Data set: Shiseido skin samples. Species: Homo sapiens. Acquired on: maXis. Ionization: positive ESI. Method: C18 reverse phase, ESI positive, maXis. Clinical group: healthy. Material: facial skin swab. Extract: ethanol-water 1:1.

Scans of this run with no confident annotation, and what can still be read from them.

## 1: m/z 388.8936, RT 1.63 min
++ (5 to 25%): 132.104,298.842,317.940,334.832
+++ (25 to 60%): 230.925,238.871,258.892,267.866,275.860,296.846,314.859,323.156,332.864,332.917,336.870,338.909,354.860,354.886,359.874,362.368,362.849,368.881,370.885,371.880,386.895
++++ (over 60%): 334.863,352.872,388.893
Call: Precursor loses H2O to 370.885, 2 H2O to 352.872, 3 H2O to 334.863. No formula scored well. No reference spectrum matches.

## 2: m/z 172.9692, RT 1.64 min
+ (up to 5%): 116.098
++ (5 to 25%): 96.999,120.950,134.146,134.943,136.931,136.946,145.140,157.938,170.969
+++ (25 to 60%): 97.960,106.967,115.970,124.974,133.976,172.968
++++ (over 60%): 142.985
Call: Likely inorganic or metal-containing ion. This scan alone may not settle the call.

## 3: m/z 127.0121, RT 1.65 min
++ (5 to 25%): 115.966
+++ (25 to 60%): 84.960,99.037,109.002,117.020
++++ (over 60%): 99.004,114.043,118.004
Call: Likely inorganic or metal-containing ion. This scan alone may not settle the call.

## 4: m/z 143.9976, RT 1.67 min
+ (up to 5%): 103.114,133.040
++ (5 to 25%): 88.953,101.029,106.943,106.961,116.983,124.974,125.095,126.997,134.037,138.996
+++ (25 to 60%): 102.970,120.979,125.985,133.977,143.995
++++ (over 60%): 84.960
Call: Likely inorganic or metal-containing ion.

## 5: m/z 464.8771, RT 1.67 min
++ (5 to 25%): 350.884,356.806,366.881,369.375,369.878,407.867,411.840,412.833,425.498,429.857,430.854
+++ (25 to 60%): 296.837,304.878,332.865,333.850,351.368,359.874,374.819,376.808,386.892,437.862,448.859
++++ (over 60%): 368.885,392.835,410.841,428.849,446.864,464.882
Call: Precursor loses H2O to 446.864. No formula scored well. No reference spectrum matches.

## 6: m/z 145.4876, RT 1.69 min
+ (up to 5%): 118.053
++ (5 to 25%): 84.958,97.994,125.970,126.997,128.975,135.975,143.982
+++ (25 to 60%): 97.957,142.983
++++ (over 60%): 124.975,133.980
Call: Likely inorganic or metal-containing ion.

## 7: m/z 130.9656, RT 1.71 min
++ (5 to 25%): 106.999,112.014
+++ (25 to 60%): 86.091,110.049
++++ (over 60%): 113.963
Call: Likely inorganic or metal-containing ion. This scan alone may not settle the call.

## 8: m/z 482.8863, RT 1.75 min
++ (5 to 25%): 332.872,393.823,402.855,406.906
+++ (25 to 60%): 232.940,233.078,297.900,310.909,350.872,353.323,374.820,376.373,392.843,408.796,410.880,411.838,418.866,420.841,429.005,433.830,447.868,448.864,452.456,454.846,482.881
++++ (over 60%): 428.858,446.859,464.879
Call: Precursor loses H2O to 464.879, 3 H2O to 428.858. No formula scored well. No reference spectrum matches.

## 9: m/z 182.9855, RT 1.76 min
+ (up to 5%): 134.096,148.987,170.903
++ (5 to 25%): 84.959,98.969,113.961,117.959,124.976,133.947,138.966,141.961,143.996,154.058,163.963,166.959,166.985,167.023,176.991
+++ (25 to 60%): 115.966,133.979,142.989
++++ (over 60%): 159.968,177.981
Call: Likely inorganic or metal-containing ion. This scan alone may not settle the call.

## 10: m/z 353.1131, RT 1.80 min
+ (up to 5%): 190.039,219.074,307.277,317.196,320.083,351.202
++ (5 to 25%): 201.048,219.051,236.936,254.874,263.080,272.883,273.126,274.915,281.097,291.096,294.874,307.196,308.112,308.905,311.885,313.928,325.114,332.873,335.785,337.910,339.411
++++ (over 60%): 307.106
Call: Precursor loses CH2O2 to 307.106. Tentative composition C19H17N2O5+.

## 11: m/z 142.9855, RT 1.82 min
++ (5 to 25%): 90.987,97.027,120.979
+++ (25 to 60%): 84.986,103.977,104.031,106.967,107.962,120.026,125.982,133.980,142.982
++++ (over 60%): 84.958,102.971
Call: Likely inorganic or metal-containing ion.

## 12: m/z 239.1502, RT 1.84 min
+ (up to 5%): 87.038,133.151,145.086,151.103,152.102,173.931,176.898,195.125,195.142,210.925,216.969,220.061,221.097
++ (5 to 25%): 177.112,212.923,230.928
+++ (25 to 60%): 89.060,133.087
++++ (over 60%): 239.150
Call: [M+H]+ of C10H22O6, probably pentaethylene glycol, OCCOCCOCCOCCOCCO. Class: Organooxygen compounds. This scan alone may not settle the call.
Ranked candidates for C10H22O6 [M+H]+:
  pentaethylene glycol, OCCOCCOCCOCCOCCO: 0.82
  not listed: 0.18

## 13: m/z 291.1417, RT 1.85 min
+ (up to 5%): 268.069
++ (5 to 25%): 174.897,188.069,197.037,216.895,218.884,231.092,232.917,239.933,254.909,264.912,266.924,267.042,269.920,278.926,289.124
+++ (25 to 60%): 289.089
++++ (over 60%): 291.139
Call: Tentative composition C11H24NaO7+. This ion alone may not settle the call. Some main peaks are unassigned, so the spectrum may be mixed.

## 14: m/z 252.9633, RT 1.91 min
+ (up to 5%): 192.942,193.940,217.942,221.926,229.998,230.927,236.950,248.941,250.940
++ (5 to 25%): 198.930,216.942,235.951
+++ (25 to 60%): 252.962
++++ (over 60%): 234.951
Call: Likely inorganic or metal-containing ion.

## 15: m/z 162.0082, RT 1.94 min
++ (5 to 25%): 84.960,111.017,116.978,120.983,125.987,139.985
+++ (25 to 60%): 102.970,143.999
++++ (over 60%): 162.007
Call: Likely inorganic or metal-containing ion.

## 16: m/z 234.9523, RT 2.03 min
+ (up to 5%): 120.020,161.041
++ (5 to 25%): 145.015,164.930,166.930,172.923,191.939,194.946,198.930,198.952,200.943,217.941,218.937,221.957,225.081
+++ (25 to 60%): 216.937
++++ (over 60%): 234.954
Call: Likely inorganic or metal-containing ion. This scan alone may not settle the call.

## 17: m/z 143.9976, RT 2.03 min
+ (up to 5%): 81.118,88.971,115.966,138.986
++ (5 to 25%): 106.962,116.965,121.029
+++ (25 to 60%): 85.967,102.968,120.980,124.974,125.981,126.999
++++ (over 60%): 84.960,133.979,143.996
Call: Likely inorganic or metal-containing ion.

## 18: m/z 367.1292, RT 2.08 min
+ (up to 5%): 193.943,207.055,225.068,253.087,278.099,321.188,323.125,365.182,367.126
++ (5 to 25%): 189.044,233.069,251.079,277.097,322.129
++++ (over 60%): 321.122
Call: Precursor loses CH2O2 to 321.122. Candidate ion formulas, none certain: C20H19N2O5+, score 0.87. If right, neutral C20H18N2O5, [M+H]+. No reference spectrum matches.

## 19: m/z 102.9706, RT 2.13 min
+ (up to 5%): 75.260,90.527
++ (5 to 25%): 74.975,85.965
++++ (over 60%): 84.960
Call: Likely inorganic or metal-containing ion. This scan alone may not settle the call.
